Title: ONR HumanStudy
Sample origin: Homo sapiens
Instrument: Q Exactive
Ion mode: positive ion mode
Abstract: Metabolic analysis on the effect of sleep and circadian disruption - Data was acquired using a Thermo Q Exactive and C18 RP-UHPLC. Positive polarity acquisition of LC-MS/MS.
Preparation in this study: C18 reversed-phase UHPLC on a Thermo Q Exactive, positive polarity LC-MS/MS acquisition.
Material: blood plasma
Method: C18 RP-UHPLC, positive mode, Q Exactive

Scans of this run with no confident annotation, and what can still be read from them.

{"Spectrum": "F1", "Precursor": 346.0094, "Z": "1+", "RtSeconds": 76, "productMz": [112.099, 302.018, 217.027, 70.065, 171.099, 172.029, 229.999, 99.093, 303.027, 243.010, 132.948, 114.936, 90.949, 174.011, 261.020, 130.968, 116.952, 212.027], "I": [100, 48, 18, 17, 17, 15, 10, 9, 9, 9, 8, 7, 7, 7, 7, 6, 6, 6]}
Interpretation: Precursor loses CO2 to 302.018. By mass alone: 99.093 C5H11N2+, 70.065 C4H8N+. Often a marker: 70.065 (proline immonium); isomers are possible.

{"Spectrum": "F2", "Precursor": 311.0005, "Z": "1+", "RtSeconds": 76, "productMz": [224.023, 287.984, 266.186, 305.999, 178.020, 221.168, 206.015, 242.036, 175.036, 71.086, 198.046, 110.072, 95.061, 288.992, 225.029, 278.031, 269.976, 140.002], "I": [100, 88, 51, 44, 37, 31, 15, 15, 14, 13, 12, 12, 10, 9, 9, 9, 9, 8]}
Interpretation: By mass alone: 95.061 C5H7N2+, 71.086 C5H11+.

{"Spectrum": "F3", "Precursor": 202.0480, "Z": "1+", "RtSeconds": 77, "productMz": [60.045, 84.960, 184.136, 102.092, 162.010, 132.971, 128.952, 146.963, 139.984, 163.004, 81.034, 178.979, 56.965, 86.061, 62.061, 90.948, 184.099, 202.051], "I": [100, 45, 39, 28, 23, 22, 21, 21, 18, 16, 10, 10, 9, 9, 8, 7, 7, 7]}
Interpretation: Ion formula C9H9NNaO3+; adduct and structure open. This ion alone may not settle the call. Some main peaks are unassigned, so the spectrum may be mixed.
